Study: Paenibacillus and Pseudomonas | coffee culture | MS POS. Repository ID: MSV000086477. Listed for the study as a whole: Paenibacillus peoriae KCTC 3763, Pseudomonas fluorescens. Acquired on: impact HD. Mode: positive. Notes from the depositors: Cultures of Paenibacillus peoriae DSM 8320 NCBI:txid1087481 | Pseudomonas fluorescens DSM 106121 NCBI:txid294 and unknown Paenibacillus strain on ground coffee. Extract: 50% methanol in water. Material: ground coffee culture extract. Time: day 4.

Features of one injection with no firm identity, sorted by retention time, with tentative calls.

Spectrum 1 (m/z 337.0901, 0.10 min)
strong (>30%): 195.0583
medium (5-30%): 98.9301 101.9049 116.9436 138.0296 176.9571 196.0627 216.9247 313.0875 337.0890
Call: Tentative formulas, best first: C15H18ClN4OS+ (58% of fragment height). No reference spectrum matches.

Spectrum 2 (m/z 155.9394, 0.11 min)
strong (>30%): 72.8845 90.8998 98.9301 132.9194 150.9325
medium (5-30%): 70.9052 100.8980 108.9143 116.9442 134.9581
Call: Reads as inorganic or metal-containing ion.

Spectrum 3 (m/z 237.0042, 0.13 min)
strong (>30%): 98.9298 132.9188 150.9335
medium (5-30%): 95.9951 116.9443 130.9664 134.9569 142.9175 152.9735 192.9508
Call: Reads as inorganic or metal-containing ion.

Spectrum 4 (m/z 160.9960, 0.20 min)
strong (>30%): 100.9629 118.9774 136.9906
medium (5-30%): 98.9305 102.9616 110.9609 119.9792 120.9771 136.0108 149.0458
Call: Reads as inorganic or metal-containing ion.

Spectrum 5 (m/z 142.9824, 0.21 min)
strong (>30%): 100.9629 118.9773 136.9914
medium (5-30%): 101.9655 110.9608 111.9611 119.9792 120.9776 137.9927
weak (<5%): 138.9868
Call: Reads as inorganic or metal-containing ion.

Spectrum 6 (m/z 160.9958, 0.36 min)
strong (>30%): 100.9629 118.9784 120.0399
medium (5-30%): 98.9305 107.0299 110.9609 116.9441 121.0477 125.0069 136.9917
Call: Reads as inorganic or metal-containing ion. This scan alone may not settle the call.

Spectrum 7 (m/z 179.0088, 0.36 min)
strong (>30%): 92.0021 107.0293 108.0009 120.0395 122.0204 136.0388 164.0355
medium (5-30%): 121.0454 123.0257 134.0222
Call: Reads as inorganic or metal-containing ion. This scan alone may not settle the call.

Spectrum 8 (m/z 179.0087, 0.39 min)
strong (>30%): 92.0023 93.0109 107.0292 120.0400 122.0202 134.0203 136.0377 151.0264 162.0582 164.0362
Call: Reads as inorganic or metal-containing ion. This scan alone may not settle the call.

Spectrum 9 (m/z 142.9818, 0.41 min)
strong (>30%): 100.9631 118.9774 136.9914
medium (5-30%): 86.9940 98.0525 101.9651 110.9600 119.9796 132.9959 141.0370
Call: Reads as inorganic or metal-containing ion.

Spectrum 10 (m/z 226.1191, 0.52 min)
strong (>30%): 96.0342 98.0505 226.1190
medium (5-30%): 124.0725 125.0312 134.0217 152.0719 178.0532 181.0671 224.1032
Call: Best ion formula, uncertain: C10H16N3O3+.

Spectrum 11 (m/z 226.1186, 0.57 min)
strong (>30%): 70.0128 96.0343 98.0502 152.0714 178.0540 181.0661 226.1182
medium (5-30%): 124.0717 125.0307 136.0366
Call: Best ion formula, uncertain: C10H16N3O3+. Much of the strong signal is not assigned to this ion.

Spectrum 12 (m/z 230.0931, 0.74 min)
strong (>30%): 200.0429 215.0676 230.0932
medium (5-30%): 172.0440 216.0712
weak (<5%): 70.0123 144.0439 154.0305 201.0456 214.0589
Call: Best ion formula, uncertain: C12H12N3O2+.
Peak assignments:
215.0676 = C11H9N3O2+•
230.0932 = C12H12N3O2+ (precursor)

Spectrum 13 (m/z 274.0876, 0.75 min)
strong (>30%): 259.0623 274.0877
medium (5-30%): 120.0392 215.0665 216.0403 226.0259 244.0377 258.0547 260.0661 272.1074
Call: Tentative formulas, best first: C18H12NO2+ (32% of fragment height). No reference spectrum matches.

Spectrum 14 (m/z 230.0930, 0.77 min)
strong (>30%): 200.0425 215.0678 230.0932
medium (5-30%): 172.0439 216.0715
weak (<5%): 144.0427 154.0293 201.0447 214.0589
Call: Best ion formula, uncertain: C12H12N3O2+.
Peak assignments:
215.0678 = C11H9N3O2+•
230.0932 = C12H12N3O2+ (precursor)

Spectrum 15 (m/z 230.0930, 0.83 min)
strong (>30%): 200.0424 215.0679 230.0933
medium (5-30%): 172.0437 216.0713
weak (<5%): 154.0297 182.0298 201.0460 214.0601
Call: Best ion formula, uncertain: C12H12N3O2+.
Peak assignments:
215.0679 = C11H9N3O2+•
230.0933 = C12H12N3O2+ (precursor)

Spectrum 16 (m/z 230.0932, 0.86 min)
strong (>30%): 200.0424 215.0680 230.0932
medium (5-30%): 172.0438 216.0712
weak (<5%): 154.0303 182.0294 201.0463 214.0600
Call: Best ion formula, uncertain: C12H12N3O2+.
Peak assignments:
215.0680 = C11H9N3O2+•
230.0932 = C12H12N3O2+ (precursor)

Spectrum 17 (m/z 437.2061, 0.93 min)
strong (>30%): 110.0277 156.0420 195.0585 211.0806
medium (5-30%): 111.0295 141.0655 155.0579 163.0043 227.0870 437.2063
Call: By mass alone: 141.0655 C6H9N2O2+. No confident formula. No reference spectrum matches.

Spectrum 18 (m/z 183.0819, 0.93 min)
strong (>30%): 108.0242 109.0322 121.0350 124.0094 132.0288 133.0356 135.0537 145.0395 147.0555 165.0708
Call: Mass differences fit H2O to 165.0708. No confident formula. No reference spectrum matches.

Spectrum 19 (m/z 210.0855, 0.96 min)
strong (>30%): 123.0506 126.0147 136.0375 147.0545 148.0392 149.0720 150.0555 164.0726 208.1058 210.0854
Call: No confident formula. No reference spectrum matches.

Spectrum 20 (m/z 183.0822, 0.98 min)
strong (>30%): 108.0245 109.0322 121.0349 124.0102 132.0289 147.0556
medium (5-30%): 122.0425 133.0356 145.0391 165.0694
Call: No confident formula. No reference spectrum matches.

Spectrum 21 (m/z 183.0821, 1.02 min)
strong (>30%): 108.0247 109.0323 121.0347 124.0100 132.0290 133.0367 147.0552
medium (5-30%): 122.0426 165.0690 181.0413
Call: No confident formula. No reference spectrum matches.

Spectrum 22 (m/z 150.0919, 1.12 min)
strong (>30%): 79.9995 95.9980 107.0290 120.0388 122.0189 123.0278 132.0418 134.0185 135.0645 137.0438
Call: Best ion formula, uncertain: C9H12NO+. Much of the strong signal is not assigned to this ion.

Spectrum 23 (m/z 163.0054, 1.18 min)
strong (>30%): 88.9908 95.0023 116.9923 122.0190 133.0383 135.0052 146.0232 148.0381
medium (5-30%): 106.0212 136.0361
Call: Reads as metal adduct ion.

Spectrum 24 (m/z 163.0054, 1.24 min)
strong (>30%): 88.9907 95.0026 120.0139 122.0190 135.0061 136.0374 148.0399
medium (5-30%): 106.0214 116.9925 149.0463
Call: Reads as metal adduct ion.

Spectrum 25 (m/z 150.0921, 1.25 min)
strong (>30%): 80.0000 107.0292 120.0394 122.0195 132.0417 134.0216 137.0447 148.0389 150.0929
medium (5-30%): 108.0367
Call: Best ion formula, uncertain: C9H12NO+. This scan alone may not settle the call. Much of the strong signal is not assigned to this ion.

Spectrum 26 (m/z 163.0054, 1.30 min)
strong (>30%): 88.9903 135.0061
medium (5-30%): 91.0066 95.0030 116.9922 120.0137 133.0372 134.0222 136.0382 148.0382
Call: Reads as metal adduct ion.

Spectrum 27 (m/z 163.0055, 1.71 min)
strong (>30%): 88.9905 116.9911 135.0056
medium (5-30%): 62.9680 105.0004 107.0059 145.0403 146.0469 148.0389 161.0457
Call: Reads as metal adduct ion.

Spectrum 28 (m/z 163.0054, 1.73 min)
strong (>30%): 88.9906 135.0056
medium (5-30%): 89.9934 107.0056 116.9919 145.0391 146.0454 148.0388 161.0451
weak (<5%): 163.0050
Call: Reads as metal adduct ion.

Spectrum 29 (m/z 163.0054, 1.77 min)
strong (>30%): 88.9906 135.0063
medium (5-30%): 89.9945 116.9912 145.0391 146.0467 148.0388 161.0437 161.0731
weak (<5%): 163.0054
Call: Reads as metal adduct ion.

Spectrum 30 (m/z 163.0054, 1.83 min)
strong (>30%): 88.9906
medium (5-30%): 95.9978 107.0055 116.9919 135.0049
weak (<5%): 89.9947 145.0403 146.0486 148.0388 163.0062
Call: Reads as metal adduct ion.

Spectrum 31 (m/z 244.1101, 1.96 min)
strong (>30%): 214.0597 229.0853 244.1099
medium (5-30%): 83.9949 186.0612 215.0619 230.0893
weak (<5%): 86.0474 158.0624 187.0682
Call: Tentative formulas, best first: C13H14N3O2+ (48% of fragment height). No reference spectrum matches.

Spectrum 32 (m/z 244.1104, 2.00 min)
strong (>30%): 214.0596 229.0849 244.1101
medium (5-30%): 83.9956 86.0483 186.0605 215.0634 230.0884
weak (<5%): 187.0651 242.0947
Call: Tentative formulas, best first: C13H14N3O2+ (49% of fragment height). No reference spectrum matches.

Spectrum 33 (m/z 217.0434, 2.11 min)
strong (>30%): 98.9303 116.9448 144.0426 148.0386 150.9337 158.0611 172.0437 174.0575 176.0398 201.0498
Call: Reads as inorganic or metal-containing ion. This scan alone may not settle the call.

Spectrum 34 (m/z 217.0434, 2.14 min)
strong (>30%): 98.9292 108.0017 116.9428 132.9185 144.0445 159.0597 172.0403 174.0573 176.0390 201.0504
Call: Reads as inorganic or metal-containing ion. This scan alone may not settle the call.
